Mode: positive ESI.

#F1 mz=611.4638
(95.0926, 11%) (149.1335, 9%) (184.8834, 14%) (205.1196, 10%) (205.1953, 10%) [C15H25+] (249.1439, 9%) (296.1964, 10%) [C17H28O4+•] (337.0940, 13%) (423.3597, 100%) [C30H47O+] (424.3639, 44%) (425.3751, 10%) [C30H49O+] (594.4415, 10%) (608.4578, 11%) (609.4900, 15%)
Assignment: Best ion formula, uncertain: C39H63O5+. A better scan would help confirm this. tR 618 s.

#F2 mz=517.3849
(135.0834, 3%) (151.1137, 4%) (154.0559, 2%) (161.1388, 3%) (197.1457, 3%) (233.1137, 100%) [C12H18NaO3+] (234.1175, 15%) (235.1286, 26%) [C12H20NaO3+] (236.1306, 3%) (251.1226, 5%) (259.1280, 3%) (261.1434, 6%) (407.2390, 3%) (517.3825, 19%)
Assignment: Best ion formula, uncertain: C30H54NaO5+. This ion alone may not settle the call. tR 619 s.

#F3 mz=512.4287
(85.0642, 21%) [C5H9O+] (101.0597, 38%) [C5H9O2+] (113.0617, 40%) (129.0562, 25%) (133.1007, 100%) [C10H13+] (147.1189, 31%) (151.1106, 25%) [C10H15O+] (157.1032, 26%) (165.1227, 20%) (175.1109, 59%) [C12H15O+] (176.1156, 19%) (181.0485, 39%) [C9H9O4+] (193.1244, 49%) (211.1327, 25%) [C12H19O3+]
Assignment: Best ion formula, uncertain: C30H58NO5+. A better scan would help confirm this. tR 619 s.

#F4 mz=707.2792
(171.0985, 6%) [C7H16NaO3+] (175.0971, 9%) (230.1694, 5%) (280.1967, 6%) (311.2931, 15%) (337.1067, 7%) [C20H17O5+] (340.2624, 6%) (365.1328, 100%) [C29H17+] (366.1379, 39%) (367.1269, 6%) (639.4546, 7%) (703.4977, 7%) (704.4948, 10%) (705.4736, 12%)
Assignment: Best ion formula, uncertain: C40H44NaO10+. A better scan would help confirm this. tR 620 s.

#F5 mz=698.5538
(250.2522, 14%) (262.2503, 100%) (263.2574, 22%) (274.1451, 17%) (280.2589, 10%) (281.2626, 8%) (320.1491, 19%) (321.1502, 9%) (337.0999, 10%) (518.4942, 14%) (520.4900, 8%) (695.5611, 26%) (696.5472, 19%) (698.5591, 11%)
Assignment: The ion is C40H76NO8+. tR 621 s.

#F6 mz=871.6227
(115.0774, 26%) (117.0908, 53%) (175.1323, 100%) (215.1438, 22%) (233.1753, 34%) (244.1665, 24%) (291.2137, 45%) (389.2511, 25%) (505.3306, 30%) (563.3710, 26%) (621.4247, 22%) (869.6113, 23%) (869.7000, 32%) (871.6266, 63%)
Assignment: Low-mass fragments fit 117.0908 C6H13O2+. tR 624 s.

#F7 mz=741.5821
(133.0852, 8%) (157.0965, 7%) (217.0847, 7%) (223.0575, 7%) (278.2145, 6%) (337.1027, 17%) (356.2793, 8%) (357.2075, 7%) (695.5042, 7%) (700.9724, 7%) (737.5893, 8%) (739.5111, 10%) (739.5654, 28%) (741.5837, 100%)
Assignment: Best ion formula, uncertain: C40H83N2NaO6P+. This ion alone may not settle the call. tR 625 s.

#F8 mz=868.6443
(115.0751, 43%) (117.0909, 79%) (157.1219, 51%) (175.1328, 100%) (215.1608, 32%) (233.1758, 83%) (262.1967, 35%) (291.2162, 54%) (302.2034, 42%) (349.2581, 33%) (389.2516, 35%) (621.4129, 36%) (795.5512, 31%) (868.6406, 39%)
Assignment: Low-mass fragments fit 157.1219 C9H17O2+, 117.0909 C6H13O2+, 115.0751 C6H11O2+. tR 626 s.

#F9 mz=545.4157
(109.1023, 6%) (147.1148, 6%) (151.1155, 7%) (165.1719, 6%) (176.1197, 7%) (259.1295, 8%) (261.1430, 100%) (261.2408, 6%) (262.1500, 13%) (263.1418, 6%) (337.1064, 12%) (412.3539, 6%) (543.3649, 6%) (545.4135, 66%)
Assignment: Best ion formula, uncertain: C32H58NaO5+. A better scan would help confirm this. Much of the strong signal is not assigned to this ion. tR 626 s.

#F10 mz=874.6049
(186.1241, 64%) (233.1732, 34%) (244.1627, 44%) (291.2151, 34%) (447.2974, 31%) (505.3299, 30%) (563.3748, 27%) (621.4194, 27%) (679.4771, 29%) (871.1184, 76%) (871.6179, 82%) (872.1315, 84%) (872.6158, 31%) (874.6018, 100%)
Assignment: Unknown. tR 627 s.

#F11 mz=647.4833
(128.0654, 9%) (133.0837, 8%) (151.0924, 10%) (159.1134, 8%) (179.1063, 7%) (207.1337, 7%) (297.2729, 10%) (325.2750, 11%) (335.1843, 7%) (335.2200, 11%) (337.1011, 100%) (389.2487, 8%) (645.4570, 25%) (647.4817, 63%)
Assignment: Not annotated. tR 627 s.

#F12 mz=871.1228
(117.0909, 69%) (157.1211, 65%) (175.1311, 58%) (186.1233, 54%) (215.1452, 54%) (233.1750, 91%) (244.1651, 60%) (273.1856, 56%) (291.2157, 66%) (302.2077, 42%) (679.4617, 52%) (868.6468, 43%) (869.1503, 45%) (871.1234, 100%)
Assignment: Low-mass fragments fit 117.0909 C6H13O2+. tR 627 s.

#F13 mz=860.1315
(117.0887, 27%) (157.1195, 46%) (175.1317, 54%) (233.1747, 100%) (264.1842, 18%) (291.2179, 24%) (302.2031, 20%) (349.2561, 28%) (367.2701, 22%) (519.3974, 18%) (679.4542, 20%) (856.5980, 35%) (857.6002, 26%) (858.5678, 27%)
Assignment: No confident match or formula. tR 633 s.

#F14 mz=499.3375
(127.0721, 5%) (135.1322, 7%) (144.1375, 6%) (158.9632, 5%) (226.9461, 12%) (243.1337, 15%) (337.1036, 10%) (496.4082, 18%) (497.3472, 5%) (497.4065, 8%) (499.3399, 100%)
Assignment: Best ion formula, uncertain: C29H48NaO5+. This ion alone may not settle the call. tR 640 s.

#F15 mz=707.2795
(117.0948, 3%) (135.1084, 3%) (183.1093, 3%) (226.9519, 6%) (227.1954, 5%) (239.1477, 3%) (311.2951, 12%) (318.1610, 3%) (337.1018, 6%) (347.1675, 3%) (365.1346, 100%) [C20H22NaO5+] (366.1331, 27%) (663.4918, 3%) (705.5045, 4%)
Assignment: Best ion formula, uncertain: C40H44NaO10+. tR 640 s.

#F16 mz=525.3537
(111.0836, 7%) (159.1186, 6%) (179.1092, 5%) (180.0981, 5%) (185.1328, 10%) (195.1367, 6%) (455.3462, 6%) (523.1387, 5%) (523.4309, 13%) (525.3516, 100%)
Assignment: Best ion formula, uncertain: C31H50NaO5+. A better scan would help confirm this. tR 643 s.

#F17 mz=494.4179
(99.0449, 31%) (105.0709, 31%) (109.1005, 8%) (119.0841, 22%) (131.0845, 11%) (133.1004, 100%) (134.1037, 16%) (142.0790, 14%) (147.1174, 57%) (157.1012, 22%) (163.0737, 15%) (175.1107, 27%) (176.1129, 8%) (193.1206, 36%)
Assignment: Best ion formula, uncertain: C30H56NO4+. A better scan would help confirm this. tR 645 s.

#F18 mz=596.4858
(119.0887, 11%) (135.1185, 12%) (145.1010, 9%) [C11H13+] (149.0980, 11%) (151.0756, 14%) [C9H11O2+] (167.1078, 38%) (169.0860, 9%) [C9H13O3+] (195.1016, 100%) [C11H15O3+] (228.2094, 9%) (277.1758, 9%) (311.2940, 10%) [C20H39O2+] (317.1703, 12%) (525.3483, 9%) (593.4532, 9%)
Assignment: Best ion formula, uncertain: C35H66NO6+. tR 646 s.

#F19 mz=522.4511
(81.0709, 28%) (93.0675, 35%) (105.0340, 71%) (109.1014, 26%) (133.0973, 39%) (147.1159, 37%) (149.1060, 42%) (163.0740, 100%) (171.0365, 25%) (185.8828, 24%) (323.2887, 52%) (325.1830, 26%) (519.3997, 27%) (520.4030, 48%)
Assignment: Low-mass fragments fit 149.1060 C9H13N2+, 147.1159 C11H15+, 109.1014 C8H13+. tR 646 s.

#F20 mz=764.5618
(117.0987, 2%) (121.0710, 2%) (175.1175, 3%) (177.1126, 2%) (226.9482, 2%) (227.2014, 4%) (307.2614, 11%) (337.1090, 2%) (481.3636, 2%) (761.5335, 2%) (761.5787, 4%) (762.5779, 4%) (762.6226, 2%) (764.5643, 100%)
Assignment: Best ion formula, uncertain: C42H79NNaO9+. This ion alone may not settle the call. tR 650 s.

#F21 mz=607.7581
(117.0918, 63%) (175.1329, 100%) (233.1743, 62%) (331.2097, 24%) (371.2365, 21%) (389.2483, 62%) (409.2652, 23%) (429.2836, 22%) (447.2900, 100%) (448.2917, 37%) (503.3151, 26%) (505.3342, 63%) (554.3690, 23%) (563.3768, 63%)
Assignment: Not annotated. tR 653 s.

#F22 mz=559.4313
(211.1667, 3%) (261.1428, 8%) (273.1563, 3%) (275.1614, 100%) [C15H24NaO3+] (276.1676, 13%) (277.1648, 4%) (301.1759, 3%) (304.1998, 3%) (397.3526, 3%) (417.3519, 3%) (429.3322, 3%) (557.4278, 6%) (557.5029, 3%) (559.4283, 23%) [precursor]
Assignment: Best ion formula, uncertain: C33H60NaO5+. tR 653 s.

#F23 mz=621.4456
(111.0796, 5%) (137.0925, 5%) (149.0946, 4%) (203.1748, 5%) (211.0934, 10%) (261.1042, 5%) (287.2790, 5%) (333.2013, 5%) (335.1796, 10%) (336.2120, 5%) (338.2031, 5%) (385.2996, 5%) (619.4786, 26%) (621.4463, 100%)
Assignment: Best ion formula, uncertain: C38H62NaO5+. This ion alone may not settle the call. tR 655 s.

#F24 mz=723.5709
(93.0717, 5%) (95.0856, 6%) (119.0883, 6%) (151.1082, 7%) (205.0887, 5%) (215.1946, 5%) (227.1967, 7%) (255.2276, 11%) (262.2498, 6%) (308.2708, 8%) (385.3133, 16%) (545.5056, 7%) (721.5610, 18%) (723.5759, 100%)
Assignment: Low-mass fragments fit 95.0856 C7H11+. tR 657 s.

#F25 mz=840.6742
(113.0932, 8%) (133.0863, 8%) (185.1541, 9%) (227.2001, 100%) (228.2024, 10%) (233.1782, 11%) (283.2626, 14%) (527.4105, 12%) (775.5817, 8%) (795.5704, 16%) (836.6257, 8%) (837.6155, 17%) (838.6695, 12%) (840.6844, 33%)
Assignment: Low-mass fragments fit 133.0863 C6H13O3+. tR 658 s.

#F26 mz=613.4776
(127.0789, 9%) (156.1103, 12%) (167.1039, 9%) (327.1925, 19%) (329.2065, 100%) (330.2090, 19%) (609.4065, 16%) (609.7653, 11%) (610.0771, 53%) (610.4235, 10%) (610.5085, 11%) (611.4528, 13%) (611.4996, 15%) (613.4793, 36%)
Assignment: Best ion formula, uncertain: C34H65N2O7+. tR 659 s.

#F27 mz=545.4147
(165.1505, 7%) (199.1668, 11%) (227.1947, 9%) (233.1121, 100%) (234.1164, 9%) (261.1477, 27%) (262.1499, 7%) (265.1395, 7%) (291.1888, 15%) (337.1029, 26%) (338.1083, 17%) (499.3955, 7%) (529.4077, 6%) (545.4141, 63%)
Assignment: Best ion formula, uncertain: C32H58NaO5+. A better scan would help confirm this. Much of the strong signal is not assigned to this ion. tR 659 s.

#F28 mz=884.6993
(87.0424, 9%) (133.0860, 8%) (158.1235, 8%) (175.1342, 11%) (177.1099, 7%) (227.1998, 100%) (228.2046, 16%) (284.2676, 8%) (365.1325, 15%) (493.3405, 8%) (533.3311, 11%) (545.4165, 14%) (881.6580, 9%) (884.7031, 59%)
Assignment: Low-mass fragments fit 133.0860 C6H13O3+. tR 660 s.

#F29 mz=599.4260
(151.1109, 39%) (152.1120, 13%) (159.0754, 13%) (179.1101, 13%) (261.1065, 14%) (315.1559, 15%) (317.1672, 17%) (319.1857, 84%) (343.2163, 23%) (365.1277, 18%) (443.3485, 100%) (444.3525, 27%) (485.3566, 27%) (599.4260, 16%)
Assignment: Low-mass fragments fit 159.0754 C6H11N2O3+. tR 664 s.

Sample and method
Organism or sample type: Homo sapiens
Instrument: maXis
Study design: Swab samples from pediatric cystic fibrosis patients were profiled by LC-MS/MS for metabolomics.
Method: maXis LC-MS/MS
Clinical group: pediatric cystic fibrosis
Dataset: Pediatric CF samples
Keywords: Cystic fibrosis, pediatric
